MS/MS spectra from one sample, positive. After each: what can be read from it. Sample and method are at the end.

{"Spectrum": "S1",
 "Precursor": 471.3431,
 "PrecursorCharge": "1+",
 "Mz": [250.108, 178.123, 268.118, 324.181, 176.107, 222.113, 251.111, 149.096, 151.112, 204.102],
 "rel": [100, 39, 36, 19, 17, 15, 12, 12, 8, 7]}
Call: Tentative formulas, best first: C25H47N2O6+ 0.12. Low-mass fragments fit 151.112 C10H15O+, 149.096 C10H13O+. Retention time: 376 s.

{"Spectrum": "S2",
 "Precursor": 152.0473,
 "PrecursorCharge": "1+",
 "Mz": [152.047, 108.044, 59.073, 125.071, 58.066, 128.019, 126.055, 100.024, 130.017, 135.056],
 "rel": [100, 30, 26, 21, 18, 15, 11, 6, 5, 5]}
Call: The ion is C6H11KNO+. Another ion of the same compound would help confirm this. Retention time: 373 s.

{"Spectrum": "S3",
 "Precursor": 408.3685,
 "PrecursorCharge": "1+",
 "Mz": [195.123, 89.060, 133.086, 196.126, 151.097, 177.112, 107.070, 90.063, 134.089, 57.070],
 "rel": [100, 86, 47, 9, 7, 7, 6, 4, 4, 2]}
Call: [M+NH4]+ of C22H46O5; a weak lead is 2-[2-[2-(2-tetradecoxyethoxy)ethoxy]ethoxy]ethanol, CCCCCCCCCCCCCCOCCOCCOCCOCCO or something close to it. Class: Organooxygen compounds. Retention time: 383 s.
Possible structures for C22H46O5 [M+NH4]+ (probability): 2-[2-[2-(2-tetradecoxyethoxy)ethoxy]ethoxy]ethanol, CCCCCCCCCCCCCCOCCOCCOCCOCCO (0.64) | other (0.36)
Annotated peaks: 195.123 C8H19O5+ | 151.097 C6H15O4+ | 107.070 C4H11O3+

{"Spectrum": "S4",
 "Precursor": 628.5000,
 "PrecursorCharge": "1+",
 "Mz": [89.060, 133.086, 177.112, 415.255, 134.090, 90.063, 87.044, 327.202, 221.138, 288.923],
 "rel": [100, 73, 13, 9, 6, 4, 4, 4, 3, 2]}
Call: [M+NH4]+ of C32H66O10; a weak lead is CCCCCCCCCCCCCCOCCOCCOCCOCCOCCOCCOCCOCCOCCO or something close to it. Retention time: 377 s.
Possible structures for C32H66O10 [M+NH4]+ (probability): CCCCCCCCCCCCCCOCCOCCOCCOCCOCCOCCOCCOCCOCCO (0.65) | other (0.35)
Annotated peaks: 415.255 C18H39O10+ | 177.112 C8H17O4+ | 133.086 C6H13O3+ | 89.060 C4H9O2+

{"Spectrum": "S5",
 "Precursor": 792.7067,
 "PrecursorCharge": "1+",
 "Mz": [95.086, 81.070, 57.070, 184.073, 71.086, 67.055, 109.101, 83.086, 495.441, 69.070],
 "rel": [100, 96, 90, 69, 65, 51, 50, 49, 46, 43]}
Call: Low-mass fragments fit 109.101 C8H13+, 95.086 C7H11+, 83.086 C6H11+, 81.070 C6H9+, 71.086 C5H11+, 69.070 C5H9+, 67.055 C5H7+, 57.070 C4H9+. Retention time: 384 s.

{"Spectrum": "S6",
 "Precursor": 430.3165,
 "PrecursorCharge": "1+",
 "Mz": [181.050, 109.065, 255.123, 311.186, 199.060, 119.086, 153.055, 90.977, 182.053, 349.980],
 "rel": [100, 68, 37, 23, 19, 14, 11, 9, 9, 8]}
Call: Low-mass fragments fit 153.055 C8H9O3+, 119.086 C9H11+, 109.065 C7H9O+. Retention time: 382 s.

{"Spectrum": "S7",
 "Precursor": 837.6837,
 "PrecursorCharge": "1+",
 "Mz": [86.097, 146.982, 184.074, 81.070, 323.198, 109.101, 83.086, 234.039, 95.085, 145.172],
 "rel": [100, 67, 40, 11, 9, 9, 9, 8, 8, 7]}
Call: Low-mass fragments fit 109.101 C8H13+, 95.085 C7H11+, 86.097 C5H12N+, 83.086 C6H11+, 81.070 C6H9+. Retention time: 371 s.

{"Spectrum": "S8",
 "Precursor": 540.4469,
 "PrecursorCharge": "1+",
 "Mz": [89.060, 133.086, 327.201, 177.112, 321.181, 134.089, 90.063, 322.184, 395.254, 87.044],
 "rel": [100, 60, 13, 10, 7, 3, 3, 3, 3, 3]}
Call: [M+NH4]+ of C28H58O8; a weak lead is CCCCCCCCCCCCCCOCCOCCOCCOCCOCCOCCOCCO or something close to it. Retention time: 379 s.
Possible structures for C28H58O8 [M+NH4]+ (probability): CCCCCCCCCCCCCCOCCOCCOCCOCCOCCOCCOCCO (0.59) | other (0.41)
Annotated peaks: 327.201 C14H31O8+

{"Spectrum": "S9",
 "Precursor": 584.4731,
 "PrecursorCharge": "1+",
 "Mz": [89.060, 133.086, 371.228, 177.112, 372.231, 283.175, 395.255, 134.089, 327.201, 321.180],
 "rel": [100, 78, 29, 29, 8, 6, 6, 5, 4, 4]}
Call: [M+NH4]+ of C30H62O9; a weak lead is CCCCCCCCCCCCCCOCCOCCOCCOCCOCCOCCOCCOCCO or something close to it. Class: Organooxygen compounds. Retention time: 378 s.
Possible structures for C30H62O9 [M+NH4]+ (probability): CCCCCCCCCCCCCCOCCOCCOCCOCCOCCOCCOCCOCCO (0.58) | other (0.42)
Annotated peaks: 371.228 C16H35O9+ | 327.201 C14H31O8+ | 283.175 C12H27O7+ | 177.112 C8H17O4+ | 133.086 C6H13O3+ | 89.060 C4H9O2+

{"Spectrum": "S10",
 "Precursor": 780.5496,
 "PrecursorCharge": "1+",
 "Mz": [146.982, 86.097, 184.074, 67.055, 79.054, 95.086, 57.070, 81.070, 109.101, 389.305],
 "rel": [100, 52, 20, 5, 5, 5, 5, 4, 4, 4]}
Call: Ion C42H80NNaO8P+, likely [M+Na]+ of C42H80NO8P; structure open. Retention time: 379 s.
Annotated peaks: 389.305 C25H41O3+ | 146.982 C2H5NaO4P+ | 109.101 C8H13+ | 95.086 C7H11+ | 86.097 C5H12N+ | 81.070 C6H9+ | 79.054 C6H7+ | 67.055 C5H7+ | 57.070 C4H9+

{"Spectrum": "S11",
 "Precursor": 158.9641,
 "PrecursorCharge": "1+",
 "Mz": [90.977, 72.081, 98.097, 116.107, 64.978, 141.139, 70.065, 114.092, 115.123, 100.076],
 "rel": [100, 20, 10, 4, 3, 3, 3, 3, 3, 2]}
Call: Reads as inorganic or metal-containing ion. This scan alone may not settle the call. Retention time: 370 s.

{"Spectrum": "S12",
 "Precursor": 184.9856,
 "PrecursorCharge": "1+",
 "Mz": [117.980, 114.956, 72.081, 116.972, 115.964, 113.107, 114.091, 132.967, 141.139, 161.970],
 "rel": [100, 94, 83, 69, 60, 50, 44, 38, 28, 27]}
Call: Reads as inorganic or metal-containing ion. This scan alone may not settle the call. Retention time: 373 s.

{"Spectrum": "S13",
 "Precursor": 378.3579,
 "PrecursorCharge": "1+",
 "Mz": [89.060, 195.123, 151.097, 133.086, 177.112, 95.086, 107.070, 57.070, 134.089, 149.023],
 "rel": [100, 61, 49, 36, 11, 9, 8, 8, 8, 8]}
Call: Ion formula probably C21H48NO4+. Retention time: 370 s.
Possible structures for C21H44O4 [M+NH4]+ (probability): 2-[2-(2-pentadecoxyethoxy)ethoxy]ethanol, CCCCCCCCCCCCCCCOCCOCCOCCO (0.47) | other (0.53)
Annotated peaks: 151.097 C6H15O4+ | 107.070 C4H11O3+ | 95.086 C7H11+ | 57.070 C4H9+

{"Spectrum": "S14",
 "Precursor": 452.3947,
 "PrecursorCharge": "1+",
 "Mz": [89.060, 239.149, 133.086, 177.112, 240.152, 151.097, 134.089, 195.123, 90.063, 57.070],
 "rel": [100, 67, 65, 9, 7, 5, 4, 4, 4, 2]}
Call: Likely CCCCCCCCCCCCCCOCCOCCOCCOCCOCCO or a close isomer (C24H50O6, [M+NH4]+). Class: Organooxygen compounds. Retention time: 382 s.
Possible structures for C24H50O6 [M+NH4]+ (probability): CCCCCCCCCCCCCCOCCOCCOCCOCCOCCO (0.75) | other (0.25)
Annotated peaks: 239.149 C10H23O6+ | 195.123 C8H19O5+ | 151.097 C6H15O4+

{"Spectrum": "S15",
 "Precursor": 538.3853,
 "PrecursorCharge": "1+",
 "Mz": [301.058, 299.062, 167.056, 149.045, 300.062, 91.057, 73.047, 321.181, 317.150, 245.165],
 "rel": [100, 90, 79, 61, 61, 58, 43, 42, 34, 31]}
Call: Low-mass fragments fit 149.045 C5H9O5+. Retention time: 377 s.

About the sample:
Source: Homo sapiens
Mass spectrometer: Q Exactive
Material: human milk
Repository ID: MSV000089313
